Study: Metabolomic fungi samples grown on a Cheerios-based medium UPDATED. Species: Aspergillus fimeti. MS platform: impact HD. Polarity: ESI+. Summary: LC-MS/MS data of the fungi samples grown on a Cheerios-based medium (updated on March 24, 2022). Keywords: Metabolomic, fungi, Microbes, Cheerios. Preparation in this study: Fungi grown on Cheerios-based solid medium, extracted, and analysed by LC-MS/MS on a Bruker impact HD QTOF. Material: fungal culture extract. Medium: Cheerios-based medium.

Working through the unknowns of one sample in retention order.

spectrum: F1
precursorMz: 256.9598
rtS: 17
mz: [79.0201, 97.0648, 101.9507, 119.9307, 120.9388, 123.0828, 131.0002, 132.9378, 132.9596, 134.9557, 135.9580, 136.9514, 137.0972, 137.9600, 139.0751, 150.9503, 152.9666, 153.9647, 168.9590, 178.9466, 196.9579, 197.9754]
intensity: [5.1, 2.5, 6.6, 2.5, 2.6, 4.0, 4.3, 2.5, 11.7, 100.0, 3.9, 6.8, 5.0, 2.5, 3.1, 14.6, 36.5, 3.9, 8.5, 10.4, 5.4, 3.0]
Likely inorganic or metal-containing ion. Confidence 0.80.

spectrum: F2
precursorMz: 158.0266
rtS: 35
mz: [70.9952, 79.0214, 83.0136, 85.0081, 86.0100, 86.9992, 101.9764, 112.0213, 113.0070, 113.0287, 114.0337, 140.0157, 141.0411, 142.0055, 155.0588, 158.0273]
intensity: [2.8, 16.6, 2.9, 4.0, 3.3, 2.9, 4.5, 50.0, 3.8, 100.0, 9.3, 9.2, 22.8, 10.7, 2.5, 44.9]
annotation: [null, null, null, null, null, null, null, "C5H6NS+ (loss of CH2O2)", null, null, null, "C6H6NOS+ (loss of H2O)", null, null, null, "C6H8NO2S+ precursor"]
Likely Cc1ncsc1CC(=O)O (C6H7NO2S, [M+H]+). Confidence 0.72.
Candidates for C6H7NO2S [M+H]+, with the chance of each: Cc1ncsc1CC(=O)O, p=0.72; not listed, p=0.28

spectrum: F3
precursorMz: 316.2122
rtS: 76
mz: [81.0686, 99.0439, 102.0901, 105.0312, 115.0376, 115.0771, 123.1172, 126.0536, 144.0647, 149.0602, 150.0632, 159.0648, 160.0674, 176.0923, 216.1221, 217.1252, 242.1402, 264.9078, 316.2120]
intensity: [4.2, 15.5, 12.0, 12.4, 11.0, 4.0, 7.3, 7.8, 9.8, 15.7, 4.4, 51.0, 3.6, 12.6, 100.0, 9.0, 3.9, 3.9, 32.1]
annotation: [null, "C5H7O2+", "C5H12NO+", null, null, null, "C9H15+ (loss of C7H15NO5)", null, "C6H10NO3+ (loss of C10H20O2)", "C9H9O2+ (loss of C7H21NO3)", null, "C7H11O4+ (loss of C9H19NO)", null, "C7H14NO4+ (loss of C9H16O)", "C10H18NO4+ (loss of C6H12O)", null, null, null, "C16H30NO5+ precursor"]
[M+H]+ of C16H29NO5; best candidate, uncertain: COC(=O)CCC(=O)OCCN1C(C)(C)CC(O)CC1(C)C. Likely class: Fatty Acyls. A better scan would help confirm this. Confidence 0.66.
Candidates for C16H29NO5 [M+H]+, with the chance of each: COC(=O)CCC(=O)OCCN1C(C)(C)CC(O)CC1(C)C, p=0.66; C=C(CC(=O)OC)OOCCN1C(C)(C)CC(O)CC1(C)C, p=0.03; not listed, p=0.31

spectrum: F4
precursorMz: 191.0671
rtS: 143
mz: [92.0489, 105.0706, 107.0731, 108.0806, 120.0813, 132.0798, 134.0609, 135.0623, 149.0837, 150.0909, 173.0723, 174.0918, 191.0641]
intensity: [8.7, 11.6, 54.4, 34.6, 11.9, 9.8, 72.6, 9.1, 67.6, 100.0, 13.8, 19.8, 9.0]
Formula: undetermined. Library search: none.

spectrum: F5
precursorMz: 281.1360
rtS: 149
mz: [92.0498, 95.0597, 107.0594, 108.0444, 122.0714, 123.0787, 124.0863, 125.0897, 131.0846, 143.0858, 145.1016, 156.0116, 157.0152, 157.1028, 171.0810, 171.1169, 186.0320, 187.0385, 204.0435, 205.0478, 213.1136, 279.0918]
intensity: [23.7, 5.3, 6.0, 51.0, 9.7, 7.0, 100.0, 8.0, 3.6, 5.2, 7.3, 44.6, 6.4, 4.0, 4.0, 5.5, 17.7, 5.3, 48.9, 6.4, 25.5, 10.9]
By mass alone: 171.1169 C13H15+, 124.0863 C6H10N3+, 122.0714 C6H8N3+, 108.0444 C6H6NO+, 95.0597 C5H7N2+, 92.0498 C6H6N+. Formula: undetermined. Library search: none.

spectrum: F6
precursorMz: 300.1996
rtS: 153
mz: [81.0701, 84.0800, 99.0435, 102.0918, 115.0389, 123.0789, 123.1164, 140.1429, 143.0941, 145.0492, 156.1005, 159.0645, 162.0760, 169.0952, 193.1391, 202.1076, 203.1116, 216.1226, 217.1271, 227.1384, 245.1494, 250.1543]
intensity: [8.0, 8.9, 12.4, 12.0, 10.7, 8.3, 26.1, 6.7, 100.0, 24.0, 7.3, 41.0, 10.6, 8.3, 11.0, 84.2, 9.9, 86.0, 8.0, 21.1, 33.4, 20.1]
By mass alone: 140.1429 C9H18N+, 123.1164 C9H15+, 99.0435 C5H7O2+, 81.0701 C6H9+. Formula: undetermined. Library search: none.

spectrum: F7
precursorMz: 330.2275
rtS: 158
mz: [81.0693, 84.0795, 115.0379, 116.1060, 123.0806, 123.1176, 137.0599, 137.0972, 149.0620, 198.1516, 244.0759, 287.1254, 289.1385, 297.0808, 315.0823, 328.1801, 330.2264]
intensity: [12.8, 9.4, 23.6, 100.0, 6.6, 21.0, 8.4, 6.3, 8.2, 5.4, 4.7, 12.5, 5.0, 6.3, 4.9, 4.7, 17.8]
annotation: ["C6H9+", null, "C5H7O3+", "C6H14NO+", "C8H11O+", null, "C8H9O2+ (loss of C9H23NO3)", null, null, null, null, null, null, null, null, null, "C17H32NO5+ precursor"]
C17H32NO5+; most likely C17H31NO5 as [M+H]+. No structure assigned. Likely class: Fatty Acyls. A better scan would help confirm this. Confidence 0.84.
Candidates for C17H31NO5 [M+H]+, with the chance of each: CCOC(=O)CCC(=O)OC1CC(C)(C)N(CCO)C(C)(C)C1 (in silico), p=0.16; CCOC(=O)CCC(=O)OC(C)N1C(C)(C)CC(O)CC1(C)C, p=0.03; not listed, p=0.81

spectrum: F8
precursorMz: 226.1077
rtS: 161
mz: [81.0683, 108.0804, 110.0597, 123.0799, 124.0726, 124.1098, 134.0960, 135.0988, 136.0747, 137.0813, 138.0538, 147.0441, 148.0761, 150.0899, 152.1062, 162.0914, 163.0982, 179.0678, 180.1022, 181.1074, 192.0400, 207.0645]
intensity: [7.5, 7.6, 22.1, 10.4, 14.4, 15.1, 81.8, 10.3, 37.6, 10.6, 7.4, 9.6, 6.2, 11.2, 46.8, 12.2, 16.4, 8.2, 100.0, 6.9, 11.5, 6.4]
annotation: [null, "C7H10N+ (loss of C4H6O4)", "C6H8NO+ (loss of C5H8O3)", "C8H11O+ (loss of C3H5NO3)", null, null, "C9H12N+ (loss of C2H4O4)", null, "C8H10NO+ (loss of C3H6O3)", "C5H13O4+ (loss of C6H3N)", "C7H8NO2+ (loss of C4H8O2)", "C9H7O2+ (loss of C2H9NO2)", "C9H10NO+ (loss of C2H6O3)", null, "C9H14NO+ (loss of C2H2O3)", "C10H12NO+ (loss of CH2O2 + H2O)", "C10H13NO+•", null, "C10H14NO2+ (loss of CH2O2)", null, null, null]
C11H16NO4+; most likely C11H15NO4 as [M+H]+. No structure assigned. A better scan would help confirm this. Confidence 0.92.

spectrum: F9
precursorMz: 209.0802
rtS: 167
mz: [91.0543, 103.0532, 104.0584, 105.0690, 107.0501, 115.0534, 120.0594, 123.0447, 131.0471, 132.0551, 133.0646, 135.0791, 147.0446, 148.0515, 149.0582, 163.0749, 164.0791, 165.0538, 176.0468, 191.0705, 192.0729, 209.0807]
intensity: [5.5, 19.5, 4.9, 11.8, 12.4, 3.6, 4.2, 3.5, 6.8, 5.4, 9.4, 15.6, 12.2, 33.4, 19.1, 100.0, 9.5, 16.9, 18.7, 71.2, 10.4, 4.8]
annotation: ["C7H7+ benzyl/tropylium", "C8H7+ (loss of C3H6O4)", null, "C8H9+ (loss of C3H4O4)", null, null, null, null, null, null, "C9H9O+ (loss of C2H4O3)", null, "C9H7O2+ coumaroyl acylium", "C9H8O2+•", null, "C10H11O2+ (loss of CH2O2)", null, "C9H9O3+ (loss of C2H4O)", "C10H8O3+•", "C11H11O3+ (loss of H2O)", null, "C11H13O4+ precursor"]
Likely 3,4-Dimethoxycinnamic acid, COc1ccc(C=CC(=O)O)cc1OC (C11H12O4, [M+H]+). Likely class: Cinnamic acids and derivatives. Confidence 0.77.
Candidates for C11H12O4 [M+H]+, with the chance of each: 3,4-Dimethoxycinnamic acid, COc1ccc(C=CC(=O)O)cc1OC, p=0.77; 3-hydroxy-5,6-dimethoxy-2,3-dihydroinden-1-one, COc1cc2c(cc1OC)C(O)CC2=O, p=0.05; not listed, p=0.18

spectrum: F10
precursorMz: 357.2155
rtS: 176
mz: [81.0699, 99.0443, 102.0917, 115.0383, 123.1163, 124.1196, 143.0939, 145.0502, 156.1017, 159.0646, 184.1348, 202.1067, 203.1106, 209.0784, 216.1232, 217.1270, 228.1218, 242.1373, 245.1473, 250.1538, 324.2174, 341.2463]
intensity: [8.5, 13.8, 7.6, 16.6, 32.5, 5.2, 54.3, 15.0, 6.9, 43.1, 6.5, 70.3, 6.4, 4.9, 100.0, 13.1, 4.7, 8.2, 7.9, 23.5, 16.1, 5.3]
Reads as magnesium adduct ion (MgC17H34N2O2Cl+). Confidence 0.51.

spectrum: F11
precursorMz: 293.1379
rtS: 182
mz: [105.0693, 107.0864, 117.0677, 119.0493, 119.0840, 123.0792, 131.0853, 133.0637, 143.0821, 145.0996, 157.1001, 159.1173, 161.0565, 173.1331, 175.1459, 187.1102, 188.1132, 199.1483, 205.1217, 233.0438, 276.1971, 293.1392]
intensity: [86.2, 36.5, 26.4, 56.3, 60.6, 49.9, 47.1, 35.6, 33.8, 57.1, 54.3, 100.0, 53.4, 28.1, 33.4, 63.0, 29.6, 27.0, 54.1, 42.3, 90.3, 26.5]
The ion is C16H21O5+.

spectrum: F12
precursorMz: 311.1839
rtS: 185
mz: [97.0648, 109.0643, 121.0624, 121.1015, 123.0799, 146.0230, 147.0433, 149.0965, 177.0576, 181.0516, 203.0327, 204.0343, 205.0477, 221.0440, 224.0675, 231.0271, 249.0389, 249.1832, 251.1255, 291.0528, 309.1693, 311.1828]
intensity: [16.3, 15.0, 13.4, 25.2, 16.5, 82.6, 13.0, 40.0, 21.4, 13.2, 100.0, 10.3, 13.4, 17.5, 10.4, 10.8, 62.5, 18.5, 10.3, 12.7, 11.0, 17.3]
Best ion formula, uncertain: C17H27O5+. A better scan would help confirm this. Much of the strong signal is not assigned to this ion.

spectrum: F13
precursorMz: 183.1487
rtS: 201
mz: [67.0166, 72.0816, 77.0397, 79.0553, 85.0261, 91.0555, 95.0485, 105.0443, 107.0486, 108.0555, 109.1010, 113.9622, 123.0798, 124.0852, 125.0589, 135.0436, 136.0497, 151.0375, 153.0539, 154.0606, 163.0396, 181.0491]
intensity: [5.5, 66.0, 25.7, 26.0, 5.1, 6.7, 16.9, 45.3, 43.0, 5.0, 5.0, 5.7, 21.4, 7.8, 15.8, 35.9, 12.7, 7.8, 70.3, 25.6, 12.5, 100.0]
The ion is C10H19N2O+. A better scan would help confirm this. Much of the strong signal is not assigned to this ion.

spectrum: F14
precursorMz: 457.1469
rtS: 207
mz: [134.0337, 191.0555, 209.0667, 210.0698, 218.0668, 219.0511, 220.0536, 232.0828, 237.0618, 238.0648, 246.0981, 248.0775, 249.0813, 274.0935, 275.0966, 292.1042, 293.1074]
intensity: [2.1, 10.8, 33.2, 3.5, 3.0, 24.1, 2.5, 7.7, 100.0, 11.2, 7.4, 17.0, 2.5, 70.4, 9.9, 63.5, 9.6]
annotation: [null, null, "C8H9N4O3+", null, null, "C9H7N4O3+", null, "C10H10N5O2+", "C9H9N4O4+", null, "C11H12N5O2+", "C10H10N5O3+", null, "C12H12N5O3+ (loss of C8H9NO4)", null, "C12H14N5O4+ (loss of C8H7NO3)", null]
C20H21N6O7+; most likely C20H20N6O7 as [M+H]+. No structure assigned. Likely class: Pteridines and derivatives. A better scan would help confirm this. Confidence 0.84.
Candidates for C20H20N6O7 [M+H]+, with the chance of each: Terrelumamide A, COC(=O)c1ccccc1NC(=O)C(NC(=O)c1cnc2c(n1)c(O)nc(=O)n2C)C(C)O, p=0.36; Isoterrelumamide A, COC(=O)c1ccccc1NC(=O)C(NC(=O)c1cnc2nc(O)n(C)c(=O)c2n1)C(C)O, p=0.12; not listed, p=0.52

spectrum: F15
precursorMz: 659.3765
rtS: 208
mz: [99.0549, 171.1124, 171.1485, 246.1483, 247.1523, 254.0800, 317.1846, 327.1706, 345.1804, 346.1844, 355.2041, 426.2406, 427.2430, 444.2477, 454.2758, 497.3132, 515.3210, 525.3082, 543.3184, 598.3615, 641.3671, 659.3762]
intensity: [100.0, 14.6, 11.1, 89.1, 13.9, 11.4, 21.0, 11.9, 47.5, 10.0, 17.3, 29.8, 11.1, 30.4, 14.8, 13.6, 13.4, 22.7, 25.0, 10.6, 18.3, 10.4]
By mass alone: 171.1485 C9H19N2O+, 171.1124 C8H15N2O2+, 99.0549 C4H7N2O+. Formula: undetermined. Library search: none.

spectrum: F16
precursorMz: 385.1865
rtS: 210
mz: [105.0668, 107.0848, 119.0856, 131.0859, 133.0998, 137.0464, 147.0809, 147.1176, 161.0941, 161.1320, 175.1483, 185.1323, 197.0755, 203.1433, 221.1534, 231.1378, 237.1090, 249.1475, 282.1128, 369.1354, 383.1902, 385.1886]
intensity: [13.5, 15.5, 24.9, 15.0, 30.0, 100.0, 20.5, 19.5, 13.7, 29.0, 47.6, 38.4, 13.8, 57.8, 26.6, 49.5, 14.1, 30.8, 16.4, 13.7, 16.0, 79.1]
By mass alone: 161.1320 C12H17+, 119.0856 C9H11+, 107.0848 C8H11+. Formula candidates: C20H25N4O4+, score 0.10. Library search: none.

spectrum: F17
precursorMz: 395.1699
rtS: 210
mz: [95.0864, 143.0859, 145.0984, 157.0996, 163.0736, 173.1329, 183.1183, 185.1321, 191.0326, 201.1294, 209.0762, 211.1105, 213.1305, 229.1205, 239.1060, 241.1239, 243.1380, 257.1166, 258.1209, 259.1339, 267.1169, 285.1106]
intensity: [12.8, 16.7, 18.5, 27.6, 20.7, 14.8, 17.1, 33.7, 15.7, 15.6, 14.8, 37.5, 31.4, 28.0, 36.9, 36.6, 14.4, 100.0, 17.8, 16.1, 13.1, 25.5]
Best ion formula, uncertain: C20H27O8+. Another ion of the same compound would help confirm this.

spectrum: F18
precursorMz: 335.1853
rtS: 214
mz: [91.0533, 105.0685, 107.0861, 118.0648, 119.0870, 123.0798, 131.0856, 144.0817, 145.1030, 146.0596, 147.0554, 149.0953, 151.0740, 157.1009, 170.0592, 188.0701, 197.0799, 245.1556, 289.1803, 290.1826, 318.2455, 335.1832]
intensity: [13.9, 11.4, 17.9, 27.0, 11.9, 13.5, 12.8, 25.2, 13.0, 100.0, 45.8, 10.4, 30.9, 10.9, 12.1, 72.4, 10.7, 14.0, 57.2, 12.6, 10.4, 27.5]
Best ion formula, uncertain: C19H27O5+. Much of the strong signal is not assigned to this ion.

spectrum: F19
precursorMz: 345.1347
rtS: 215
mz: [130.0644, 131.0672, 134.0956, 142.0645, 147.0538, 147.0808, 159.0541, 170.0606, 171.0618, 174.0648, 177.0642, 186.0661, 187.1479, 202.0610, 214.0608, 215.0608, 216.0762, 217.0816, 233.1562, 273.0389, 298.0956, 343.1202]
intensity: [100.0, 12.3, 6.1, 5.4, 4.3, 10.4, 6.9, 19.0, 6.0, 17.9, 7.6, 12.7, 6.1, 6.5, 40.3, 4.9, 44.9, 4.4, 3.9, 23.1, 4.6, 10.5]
annotation: ["C9H8N+", null, null, "C10H8N+", null, "C10H11O+ (loss of C10H6N4O)", "C9H7N2O+ (loss of C11H10N2O)", "C11H8NO+ (loss of C9H9N3O)", null, "C9H8N3O+ (loss of C11H9NO)", null, "C10H8N3O+ (loss of C10H9NO)", null, "C10H8N3O2+ (loss of C10H9N)", "C11H8N3O2+ (loss of C9H9N)", null, "C11H10N3O2+ (loss of C9H7N)", null, null, null, null, null]
Tentatively Glyantrypine, O=C1NCc2nc3ccccc3c(=O)n2C1Cc1c[nH]c2ccccc12 or a related isomer (C20H16N4O2, [M+H]+). Likely class: Diazanaphthalenes. Confidence 0.58.
Candidates for C20H16N4O2 [M+H]+, with the chance of each: Glyantrypine, O=C1NCc2nc3ccccc3c(=O)n2C1Cc1c[nH]c2ccccc12, p=0.32; O=C1Cn2c(nc3ccccc3c2=O)C(Cc2c[nH]c3ccccc23)N1, p=0.06; O=C1NCc2nc3ccccc3c(=O)n2C1Cc1cc2ccccc2[nH]1, p=0.05; not listed, p=0.57

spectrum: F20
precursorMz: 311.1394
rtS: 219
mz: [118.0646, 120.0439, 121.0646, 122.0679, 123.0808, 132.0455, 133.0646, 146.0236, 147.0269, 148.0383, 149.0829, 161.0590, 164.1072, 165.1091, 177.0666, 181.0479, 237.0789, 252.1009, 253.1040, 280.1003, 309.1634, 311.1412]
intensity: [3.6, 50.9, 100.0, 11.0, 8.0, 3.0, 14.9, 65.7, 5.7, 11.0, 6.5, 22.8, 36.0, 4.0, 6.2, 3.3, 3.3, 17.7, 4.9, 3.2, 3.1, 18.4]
annotation: [null, "C7H6NO+ (loss of C11H13NO2)", "C8H9O+ methoxybenzyl", null, "C8H11O+ (*Cc1ccc(OC)cc1)", null, "C9H9O+ (loss of C9H10N2O2)", null, null, "C8H6NO2+ (loss of C10H13NO)", null, "C10H9O2+ (loss of C8H10N2O)", "C10H14NO+ (loss of C8H5NO2)", null, null, null, null, "C16H14NO2+ (loss of C2H5NO)", null, null, null, "C18H19N2O3+ precursor"]
Likely COc1ccc(CC2C(=O)Nc3ccccc3C(=O)N2C)cc1 (C18H18N2O3, [M+H]+). Likely class: Benzodiazepines. Confidence 0.82.
Candidates for C18H18N2O3 [M+H]+, with the chance of each: COc1ccc(CC2C(=O)Nc3ccccc3C(=O)N2C)cc1, p=0.82; not listed, p=0.18

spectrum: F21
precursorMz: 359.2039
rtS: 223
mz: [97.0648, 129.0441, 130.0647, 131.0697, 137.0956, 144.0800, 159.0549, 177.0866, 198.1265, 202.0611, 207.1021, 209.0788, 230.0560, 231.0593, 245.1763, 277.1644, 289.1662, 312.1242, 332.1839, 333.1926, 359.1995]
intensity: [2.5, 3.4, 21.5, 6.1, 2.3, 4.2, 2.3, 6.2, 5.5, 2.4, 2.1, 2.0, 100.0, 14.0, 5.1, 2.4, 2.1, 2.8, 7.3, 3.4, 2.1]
The ion is C14H27N6O5+. A better scan would help confirm this. Much of the strong signal is not assigned to this ion.

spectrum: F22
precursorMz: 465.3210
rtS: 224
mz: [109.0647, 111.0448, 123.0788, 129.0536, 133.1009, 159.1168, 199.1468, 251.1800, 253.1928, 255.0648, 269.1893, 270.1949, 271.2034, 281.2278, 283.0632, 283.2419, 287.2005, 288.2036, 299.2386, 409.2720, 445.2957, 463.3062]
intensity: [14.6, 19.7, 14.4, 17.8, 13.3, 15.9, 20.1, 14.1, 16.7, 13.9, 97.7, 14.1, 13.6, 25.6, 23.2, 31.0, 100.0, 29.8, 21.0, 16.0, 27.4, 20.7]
Best ion formula, uncertain: C27H45O6+.
